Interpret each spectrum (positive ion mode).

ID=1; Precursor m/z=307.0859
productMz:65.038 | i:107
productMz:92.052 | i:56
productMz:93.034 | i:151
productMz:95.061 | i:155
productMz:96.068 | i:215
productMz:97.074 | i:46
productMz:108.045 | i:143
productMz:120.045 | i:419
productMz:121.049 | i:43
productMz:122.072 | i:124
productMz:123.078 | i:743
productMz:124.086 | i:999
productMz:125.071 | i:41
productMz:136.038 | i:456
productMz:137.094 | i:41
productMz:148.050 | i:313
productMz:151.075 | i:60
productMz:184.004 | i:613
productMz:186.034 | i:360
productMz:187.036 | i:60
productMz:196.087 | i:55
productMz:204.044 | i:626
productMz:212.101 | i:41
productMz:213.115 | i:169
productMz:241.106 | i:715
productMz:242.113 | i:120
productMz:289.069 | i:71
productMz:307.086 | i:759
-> Likely Cc1cc(C)nc(NS(=O)(=O)c2ccc(NC=O)cc2)n1 (C13H14N4O3S, [M+H]+). Class: Benzene and substituted derivatives. (p = 0.72). RT = 197 s.
Peak formulas, by exact mass: m/z 65.038 C5H5+ | m/z 93.034 C6H5O+ | m/z 108.045 C6H6NO+ | m/z 120.045 C7H6NO+ | m/z 123.078 C6H9N3+• | m/z 124.086 C6H10N3+ | m/z 125.071 C6H9N2O+ | m/z 136.038 C7H6NO2+ | m/z 148.050 C7H6N3O+ | m/z 151.075 C9H11O2+ | m/z 184.004 C5H4N4O2S+• | m/z 196.087 C12H10N3+ | m/z 204.044 C6H10N3O3S+ | m/z 307.086 precursor
Ranked candidates for C13H14N4O3S [M+H]+: Cc1cc(C)nc(NS(=O)(=O)c2ccc(NC=O)cc2)n1 72% | none of these 28%

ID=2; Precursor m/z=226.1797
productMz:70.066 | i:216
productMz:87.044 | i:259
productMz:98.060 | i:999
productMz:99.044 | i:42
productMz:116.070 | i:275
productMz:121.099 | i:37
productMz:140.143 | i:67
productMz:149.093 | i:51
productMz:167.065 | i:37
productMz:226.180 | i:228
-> Ion C13H24NO2+, likely [M+H]+ of C13H23NO2; structure open. (p = 0.90). RT = 225 s.
Peak formulas, by exact mass: m/z 87.044 C4H7O2+ | m/z 98.060 C5H8NO+ | m/z 99.044 C5H7O2+ | m/z 116.070 C5H10NO2+ | m/z 140.143 C9H18N+ (C4H6O2 lost) | m/z 226.180 precursor

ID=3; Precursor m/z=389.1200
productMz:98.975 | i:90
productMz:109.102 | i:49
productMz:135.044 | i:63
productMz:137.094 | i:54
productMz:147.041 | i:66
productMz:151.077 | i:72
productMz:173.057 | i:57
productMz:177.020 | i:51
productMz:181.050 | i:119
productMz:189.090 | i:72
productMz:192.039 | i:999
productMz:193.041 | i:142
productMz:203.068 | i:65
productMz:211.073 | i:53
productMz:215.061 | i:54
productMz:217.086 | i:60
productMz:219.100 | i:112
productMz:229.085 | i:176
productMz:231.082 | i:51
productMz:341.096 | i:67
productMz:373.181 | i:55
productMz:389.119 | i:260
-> Ion formula probably C18H22NaO8+. (p = 0.65). RT = 228 s.
Peak formulas, by exact mass: m/z 109.102 C8H13+ | m/z 135.044 C8H7O2+ | m/z 137.094 C7H14NaO+ | m/z 147.041 C7H8NaO2+ | m/z 173.057 C9H10NaO2+ | m/z 181.050 C9H9O4+ | m/z 189.090 C12H13O2+ | m/z 192.039 C8H9NaO4+• | m/z 203.068 C10H12NaO3+ | m/z 211.073 C12H12NaO2+ | m/z 217.086 C13H13O3+ | m/z 229.085 C14H13O3+ | m/z 389.119 precursor

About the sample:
Organism or sample type: Homo sapiens
MS platform: maXis
Preparation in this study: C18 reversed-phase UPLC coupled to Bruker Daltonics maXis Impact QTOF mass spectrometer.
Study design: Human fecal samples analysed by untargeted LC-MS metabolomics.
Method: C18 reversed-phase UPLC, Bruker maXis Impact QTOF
Material: feces
Data set: ONR - Human- QTOF
